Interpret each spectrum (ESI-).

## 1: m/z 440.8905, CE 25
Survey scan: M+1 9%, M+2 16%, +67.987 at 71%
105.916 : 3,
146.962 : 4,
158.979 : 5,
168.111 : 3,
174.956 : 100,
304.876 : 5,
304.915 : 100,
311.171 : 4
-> Reads as inorganic or metal-containing ion. This scan alone may not settle the call. tR 284 s.

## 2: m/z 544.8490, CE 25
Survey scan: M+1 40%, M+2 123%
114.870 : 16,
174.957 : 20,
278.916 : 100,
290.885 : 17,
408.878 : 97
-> Reads as inorganic or metal-containing ion. tR 284 s.

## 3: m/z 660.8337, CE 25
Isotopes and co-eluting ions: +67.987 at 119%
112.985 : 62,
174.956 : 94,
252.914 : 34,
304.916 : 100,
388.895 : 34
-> Reads as inorganic or metal-containing ion. tR 284 s.

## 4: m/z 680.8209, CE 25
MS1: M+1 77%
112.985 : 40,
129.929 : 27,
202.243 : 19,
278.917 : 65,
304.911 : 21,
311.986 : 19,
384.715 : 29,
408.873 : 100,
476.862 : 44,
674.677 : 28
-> Reads as inorganic or metal-containing ion. tR 285 s.

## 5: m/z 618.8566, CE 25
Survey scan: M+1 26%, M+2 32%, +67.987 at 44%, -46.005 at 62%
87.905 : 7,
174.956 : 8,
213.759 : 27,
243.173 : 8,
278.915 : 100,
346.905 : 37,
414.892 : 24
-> Reads as inorganic or metal-containing ion. tR 285 s.

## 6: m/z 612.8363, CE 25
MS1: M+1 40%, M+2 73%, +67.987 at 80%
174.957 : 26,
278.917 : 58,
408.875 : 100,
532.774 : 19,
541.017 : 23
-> Reads as inorganic or metal-containing ion. tR 285 s.

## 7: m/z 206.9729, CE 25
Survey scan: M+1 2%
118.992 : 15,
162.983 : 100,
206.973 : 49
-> Reads as inorganic or metal-containing ion. tR 286 s.

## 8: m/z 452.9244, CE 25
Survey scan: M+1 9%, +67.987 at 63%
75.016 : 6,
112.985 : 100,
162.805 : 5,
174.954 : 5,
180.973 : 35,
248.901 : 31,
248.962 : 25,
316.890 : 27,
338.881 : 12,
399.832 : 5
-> Reads as inorganic or metal-containing ion. tR 286 s.

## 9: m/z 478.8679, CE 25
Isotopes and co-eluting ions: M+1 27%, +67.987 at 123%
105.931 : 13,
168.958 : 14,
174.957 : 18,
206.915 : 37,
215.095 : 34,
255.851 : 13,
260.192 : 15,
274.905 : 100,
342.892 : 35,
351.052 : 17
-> Reads as inorganic or metal-containing ion. tR 286 s.

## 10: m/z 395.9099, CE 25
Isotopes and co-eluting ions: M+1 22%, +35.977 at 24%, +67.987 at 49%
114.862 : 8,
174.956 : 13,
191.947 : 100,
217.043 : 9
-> Reads as inorganic or metal-containing ion. tR 287 s.

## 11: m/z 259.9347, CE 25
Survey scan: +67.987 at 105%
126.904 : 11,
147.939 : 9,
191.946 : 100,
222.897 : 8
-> Reads as inorganic or metal-containing ion. This scan alone may not settle the call. tR 287 s.

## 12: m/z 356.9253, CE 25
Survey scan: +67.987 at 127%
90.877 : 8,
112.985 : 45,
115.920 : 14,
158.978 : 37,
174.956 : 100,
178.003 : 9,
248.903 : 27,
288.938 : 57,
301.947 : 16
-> Reads as inorganic or metal-containing ion. tR 287 s.

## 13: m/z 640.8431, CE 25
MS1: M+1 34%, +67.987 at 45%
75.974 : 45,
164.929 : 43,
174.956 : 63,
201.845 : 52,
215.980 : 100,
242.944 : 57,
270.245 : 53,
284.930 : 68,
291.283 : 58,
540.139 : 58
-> Reads as inorganic or metal-containing ion. tR 288 s.

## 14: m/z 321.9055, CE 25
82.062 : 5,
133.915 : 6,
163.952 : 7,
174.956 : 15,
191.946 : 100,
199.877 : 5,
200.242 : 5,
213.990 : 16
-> Reads as inorganic or metal-containing ion. tR 288 s.

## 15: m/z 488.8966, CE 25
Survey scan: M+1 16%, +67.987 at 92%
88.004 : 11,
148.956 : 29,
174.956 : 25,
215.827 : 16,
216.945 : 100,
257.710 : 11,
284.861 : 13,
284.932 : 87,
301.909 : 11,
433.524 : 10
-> Reads as inorganic or metal-containing ion. tR 288 s.

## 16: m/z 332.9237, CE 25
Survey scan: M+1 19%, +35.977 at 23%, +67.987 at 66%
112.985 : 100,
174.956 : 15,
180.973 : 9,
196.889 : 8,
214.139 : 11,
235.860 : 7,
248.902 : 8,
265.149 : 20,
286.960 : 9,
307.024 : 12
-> Reads as inorganic or metal-containing ion. tR 288 s.

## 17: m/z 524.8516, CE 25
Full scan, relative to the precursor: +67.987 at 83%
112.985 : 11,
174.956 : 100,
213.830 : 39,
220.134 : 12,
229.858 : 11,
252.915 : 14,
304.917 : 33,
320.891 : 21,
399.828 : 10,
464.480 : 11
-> Reads as inorganic or metal-containing ion. tR 288 s.

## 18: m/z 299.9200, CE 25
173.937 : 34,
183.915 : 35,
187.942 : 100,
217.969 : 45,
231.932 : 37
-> Reads as inorganic or metal-containing ion. tR 289 s.

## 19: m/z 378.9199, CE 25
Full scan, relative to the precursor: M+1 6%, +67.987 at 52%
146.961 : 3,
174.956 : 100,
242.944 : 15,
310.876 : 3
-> Reads as inorganic or metal-containing ion. tR 289 s.

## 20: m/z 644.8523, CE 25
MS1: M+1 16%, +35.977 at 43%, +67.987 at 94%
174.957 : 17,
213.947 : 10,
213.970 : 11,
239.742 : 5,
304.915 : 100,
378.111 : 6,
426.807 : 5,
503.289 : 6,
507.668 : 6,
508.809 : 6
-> Reads as inorganic or metal-containing ion. This scan alone may not settle the call. tR 290 s.

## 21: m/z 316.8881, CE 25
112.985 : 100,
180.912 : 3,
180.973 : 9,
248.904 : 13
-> Reads as inorganic or metal-containing ion. The spectrum may be mixed. tR 290 s.

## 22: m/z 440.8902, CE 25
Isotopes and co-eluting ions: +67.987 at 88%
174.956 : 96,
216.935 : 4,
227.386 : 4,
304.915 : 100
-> Reads as inorganic or metal-containing ion. This scan alone may not settle the call. tR 290 s.

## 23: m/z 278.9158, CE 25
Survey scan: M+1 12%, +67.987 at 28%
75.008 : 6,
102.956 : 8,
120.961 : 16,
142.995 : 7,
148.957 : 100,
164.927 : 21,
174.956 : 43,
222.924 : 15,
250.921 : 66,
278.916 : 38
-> Reads as inorganic or metal-containing ion. tR 290 s.

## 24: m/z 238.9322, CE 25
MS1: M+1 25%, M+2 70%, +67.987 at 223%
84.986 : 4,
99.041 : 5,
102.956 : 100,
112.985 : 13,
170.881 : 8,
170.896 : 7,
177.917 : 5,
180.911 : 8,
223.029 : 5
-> Reads as inorganic or metal-containing ion. tR 291 s.

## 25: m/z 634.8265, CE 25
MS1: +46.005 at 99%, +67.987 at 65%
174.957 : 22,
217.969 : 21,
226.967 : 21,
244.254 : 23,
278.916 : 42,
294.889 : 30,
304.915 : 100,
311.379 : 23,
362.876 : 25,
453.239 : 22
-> Reads as inorganic or metal-containing ion. tR 291 s.

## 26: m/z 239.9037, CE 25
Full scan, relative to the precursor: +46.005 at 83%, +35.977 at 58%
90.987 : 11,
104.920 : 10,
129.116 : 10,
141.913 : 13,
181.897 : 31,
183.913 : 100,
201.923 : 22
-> Reads as inorganic or metal-containing ion. tR 291 s.

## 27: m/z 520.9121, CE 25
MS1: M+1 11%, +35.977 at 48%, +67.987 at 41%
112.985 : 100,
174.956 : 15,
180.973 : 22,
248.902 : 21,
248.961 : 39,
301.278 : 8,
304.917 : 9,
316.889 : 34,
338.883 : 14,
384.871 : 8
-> Reads as inorganic or metal-containing ion. tR 292 s.

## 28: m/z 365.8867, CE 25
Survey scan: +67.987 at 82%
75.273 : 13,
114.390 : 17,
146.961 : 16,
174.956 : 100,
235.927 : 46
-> Reads as inorganic or metal-containing ion. tR 292 s.

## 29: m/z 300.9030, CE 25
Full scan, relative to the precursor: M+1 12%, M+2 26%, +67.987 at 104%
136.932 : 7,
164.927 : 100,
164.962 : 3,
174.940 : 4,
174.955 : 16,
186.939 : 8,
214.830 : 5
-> Reads as inorganic or metal-containing ion. tR 293 s.

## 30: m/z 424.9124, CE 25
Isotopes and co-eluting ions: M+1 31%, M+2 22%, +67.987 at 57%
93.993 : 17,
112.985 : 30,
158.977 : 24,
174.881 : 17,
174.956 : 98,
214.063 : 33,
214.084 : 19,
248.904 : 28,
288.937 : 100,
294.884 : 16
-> Reads as inorganic or metal-containing ion. tR 293 s.

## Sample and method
Sample origin: Homo sapiens
Instrument: ABI Sciex 6600 TripleTOF
Study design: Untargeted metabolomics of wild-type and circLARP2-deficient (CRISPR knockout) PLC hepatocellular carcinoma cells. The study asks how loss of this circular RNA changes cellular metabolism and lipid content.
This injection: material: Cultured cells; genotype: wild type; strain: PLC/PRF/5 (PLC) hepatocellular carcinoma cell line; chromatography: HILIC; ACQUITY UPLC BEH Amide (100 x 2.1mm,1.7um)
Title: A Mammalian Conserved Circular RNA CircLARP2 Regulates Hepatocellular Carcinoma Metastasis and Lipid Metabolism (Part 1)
